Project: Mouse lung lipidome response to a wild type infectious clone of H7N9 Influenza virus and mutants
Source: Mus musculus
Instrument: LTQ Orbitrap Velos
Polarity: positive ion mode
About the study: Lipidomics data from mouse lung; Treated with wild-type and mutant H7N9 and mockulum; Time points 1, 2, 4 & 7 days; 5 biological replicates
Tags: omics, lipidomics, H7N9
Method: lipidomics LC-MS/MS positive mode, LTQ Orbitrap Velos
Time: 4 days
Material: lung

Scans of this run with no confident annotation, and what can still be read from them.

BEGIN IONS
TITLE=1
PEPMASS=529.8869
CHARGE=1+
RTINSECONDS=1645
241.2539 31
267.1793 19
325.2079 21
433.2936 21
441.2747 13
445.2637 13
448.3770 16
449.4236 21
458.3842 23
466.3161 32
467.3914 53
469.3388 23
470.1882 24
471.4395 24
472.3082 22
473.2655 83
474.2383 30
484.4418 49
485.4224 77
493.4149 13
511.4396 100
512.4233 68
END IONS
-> Reads as inorganic or metal-containing ion. This scan alone may not settle the call. Confidence 0.78.

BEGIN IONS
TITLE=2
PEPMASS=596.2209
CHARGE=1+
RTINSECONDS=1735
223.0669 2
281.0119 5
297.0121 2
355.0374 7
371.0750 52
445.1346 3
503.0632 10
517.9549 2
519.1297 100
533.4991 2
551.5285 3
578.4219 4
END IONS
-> Reads as siloxane background ion. This scan alone may not settle the call. Confidence 0.93.

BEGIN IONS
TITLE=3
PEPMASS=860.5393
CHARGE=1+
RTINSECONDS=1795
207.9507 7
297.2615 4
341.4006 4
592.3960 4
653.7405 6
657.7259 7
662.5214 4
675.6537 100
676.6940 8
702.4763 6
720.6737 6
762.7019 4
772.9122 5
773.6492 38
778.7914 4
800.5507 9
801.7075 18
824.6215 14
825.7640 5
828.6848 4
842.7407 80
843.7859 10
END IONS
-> Best ion formula, uncertain: C48H79NO10P+. Some main peaks are unassigned, so the spectrum may be mixed.

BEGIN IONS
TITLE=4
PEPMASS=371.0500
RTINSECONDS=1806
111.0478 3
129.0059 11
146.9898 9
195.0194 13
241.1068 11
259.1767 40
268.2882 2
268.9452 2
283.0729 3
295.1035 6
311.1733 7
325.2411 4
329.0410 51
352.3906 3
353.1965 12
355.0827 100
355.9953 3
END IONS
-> Mass differences fit C2H2O to 329.0410, C6H8O6 to 195.0194.

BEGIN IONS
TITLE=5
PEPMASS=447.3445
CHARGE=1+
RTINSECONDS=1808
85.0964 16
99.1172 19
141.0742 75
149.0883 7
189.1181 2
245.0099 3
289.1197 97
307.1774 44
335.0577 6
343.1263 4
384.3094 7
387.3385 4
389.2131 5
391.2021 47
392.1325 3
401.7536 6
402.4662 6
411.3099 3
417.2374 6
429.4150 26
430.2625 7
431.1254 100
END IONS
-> Best ion formula, uncertain: C28H47O4+. Some main peaks are unassigned, so the spectrum may be mixed.

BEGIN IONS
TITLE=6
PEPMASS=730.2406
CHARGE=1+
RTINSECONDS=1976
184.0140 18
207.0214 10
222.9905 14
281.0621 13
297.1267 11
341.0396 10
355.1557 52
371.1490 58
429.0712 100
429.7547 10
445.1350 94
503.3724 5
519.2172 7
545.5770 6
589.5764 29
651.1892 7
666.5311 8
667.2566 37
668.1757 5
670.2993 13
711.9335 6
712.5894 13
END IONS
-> Ranked ion formulas (unconfirmed): C25H50NO19P2+ (74% of fragment height).

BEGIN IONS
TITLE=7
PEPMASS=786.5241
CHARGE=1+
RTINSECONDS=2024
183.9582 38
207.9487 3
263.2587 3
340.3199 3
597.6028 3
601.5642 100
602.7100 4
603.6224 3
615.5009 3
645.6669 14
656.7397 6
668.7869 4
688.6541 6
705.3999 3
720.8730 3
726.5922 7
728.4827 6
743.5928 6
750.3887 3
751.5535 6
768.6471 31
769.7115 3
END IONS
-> Best ion formula, uncertain: C42H77NO10P+.

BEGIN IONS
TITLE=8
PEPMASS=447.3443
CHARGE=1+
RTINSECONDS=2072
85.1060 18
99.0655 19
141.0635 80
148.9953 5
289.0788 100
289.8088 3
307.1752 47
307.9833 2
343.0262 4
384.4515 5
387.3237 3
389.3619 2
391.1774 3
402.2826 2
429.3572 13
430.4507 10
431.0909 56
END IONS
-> Best ion formula, uncertain: C28H47O4+. Some main peaks are unassigned, so the spectrum may be mixed.

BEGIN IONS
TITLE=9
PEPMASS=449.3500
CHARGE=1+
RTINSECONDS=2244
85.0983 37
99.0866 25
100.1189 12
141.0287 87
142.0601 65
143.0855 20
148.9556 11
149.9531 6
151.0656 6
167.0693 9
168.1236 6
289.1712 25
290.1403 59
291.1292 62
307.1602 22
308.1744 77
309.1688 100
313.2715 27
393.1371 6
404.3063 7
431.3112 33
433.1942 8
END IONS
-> By mass alone: 168.1236 C7H14N5+, 143.0855 C11H11+, 142.0601 C5H8N3O2+, 141.0287 C5H5N2O3+.

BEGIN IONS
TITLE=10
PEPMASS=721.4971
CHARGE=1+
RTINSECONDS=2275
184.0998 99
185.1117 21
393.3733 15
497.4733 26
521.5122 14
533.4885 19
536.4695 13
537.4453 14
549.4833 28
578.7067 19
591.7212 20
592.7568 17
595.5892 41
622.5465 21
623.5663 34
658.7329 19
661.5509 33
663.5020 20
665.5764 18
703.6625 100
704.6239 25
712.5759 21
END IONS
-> Best ion formula, uncertain: C38H74O10P+. Some main peaks are unassigned, so the spectrum may be mixed.

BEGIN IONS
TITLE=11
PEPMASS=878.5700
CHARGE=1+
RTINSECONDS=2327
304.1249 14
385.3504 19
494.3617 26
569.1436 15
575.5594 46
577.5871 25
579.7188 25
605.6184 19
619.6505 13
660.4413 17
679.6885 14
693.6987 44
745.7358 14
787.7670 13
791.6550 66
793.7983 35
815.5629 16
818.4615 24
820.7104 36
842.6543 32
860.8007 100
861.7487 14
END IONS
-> Best ion formula, uncertain: C45H85NO13P+. Some main peaks are unassigned, so the spectrum may be mixed.

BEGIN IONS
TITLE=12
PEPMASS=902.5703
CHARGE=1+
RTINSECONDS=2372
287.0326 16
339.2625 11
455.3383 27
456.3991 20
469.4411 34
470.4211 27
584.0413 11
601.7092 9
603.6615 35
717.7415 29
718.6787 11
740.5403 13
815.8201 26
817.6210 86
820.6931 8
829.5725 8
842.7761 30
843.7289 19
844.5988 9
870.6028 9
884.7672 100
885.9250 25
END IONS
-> Best ion formula, uncertain: C47H85NO13P+. Some main peaks are unassigned, so the spectrum may be mixed.

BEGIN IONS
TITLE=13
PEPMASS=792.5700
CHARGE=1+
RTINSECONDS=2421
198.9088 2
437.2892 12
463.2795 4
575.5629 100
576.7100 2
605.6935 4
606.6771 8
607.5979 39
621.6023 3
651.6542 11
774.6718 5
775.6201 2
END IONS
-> Best ion formula, uncertain: C42H83NO10P+. Class: Glycerophospholipids. Confidence 0.76.
Peak assignments: 463.2795 = C23H44O7P+; 607.5979 = C40H79O3+

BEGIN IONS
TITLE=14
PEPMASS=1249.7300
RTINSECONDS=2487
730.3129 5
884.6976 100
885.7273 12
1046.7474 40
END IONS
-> [M+Na]+ of C60H110N2O23; a weak lead is CCCCCCCCCCCCCC=CC(O)C(COC1OC(CO)C(OC2OC(CO)C(OC3OC(CO)C(O)C(O)C3NC(C)=O)C(OC3OC(CO)C(O)C(O)C3O)C2O)C(O)C1O)NC(=O)CCCCCCCCCCCCCCC or something close to it. Class: Sphingolipids. This scan alone may not settle the call. Confidence 0.52.
Peak assignments: 730.3129 = C30H52NO19+

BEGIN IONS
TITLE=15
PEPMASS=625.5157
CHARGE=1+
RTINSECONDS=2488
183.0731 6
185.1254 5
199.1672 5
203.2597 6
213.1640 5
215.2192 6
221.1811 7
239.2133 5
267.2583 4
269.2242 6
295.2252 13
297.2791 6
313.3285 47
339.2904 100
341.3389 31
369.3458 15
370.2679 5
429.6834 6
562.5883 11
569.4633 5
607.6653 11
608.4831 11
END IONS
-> Best ion formula, uncertain: C41H69O4+.
